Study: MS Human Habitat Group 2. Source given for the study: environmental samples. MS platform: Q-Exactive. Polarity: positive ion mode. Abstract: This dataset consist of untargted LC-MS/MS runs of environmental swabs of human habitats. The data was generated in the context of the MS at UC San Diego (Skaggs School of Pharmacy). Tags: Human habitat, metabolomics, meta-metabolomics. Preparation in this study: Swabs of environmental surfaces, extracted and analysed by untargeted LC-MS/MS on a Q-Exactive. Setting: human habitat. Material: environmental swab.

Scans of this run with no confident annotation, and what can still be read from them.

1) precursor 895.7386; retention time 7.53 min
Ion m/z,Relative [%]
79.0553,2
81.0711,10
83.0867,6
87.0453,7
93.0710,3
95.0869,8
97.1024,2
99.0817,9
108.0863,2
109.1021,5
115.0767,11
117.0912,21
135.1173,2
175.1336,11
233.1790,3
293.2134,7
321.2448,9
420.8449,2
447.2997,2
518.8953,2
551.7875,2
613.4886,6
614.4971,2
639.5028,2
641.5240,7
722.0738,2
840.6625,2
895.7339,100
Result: Ion formula probably C55H100NaO7+. This ion alone may not settle the call.

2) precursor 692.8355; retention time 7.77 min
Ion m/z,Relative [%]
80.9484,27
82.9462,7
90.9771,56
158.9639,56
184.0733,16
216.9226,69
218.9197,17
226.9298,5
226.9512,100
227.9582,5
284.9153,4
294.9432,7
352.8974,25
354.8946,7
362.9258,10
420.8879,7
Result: Reads as inorganic or metal-containing ion. Confidence 0.80.

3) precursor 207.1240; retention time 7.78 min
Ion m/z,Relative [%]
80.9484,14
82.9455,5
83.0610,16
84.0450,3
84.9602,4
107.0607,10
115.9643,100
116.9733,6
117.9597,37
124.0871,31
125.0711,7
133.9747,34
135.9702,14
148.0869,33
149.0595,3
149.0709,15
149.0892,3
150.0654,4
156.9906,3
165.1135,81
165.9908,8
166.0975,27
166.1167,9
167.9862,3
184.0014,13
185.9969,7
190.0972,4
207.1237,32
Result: Composition C10H15N4O+; not identified further.

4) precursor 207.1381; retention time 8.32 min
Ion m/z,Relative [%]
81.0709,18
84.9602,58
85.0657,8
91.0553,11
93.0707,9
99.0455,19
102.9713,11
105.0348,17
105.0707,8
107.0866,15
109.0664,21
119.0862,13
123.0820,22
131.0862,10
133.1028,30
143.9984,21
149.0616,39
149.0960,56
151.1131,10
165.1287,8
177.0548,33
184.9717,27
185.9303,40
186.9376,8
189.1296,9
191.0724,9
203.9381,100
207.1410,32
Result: Ion formula probably C13H19O2+. The call may need more than this one scan. Some main peaks are unassigned, so the spectrum may be mixed.
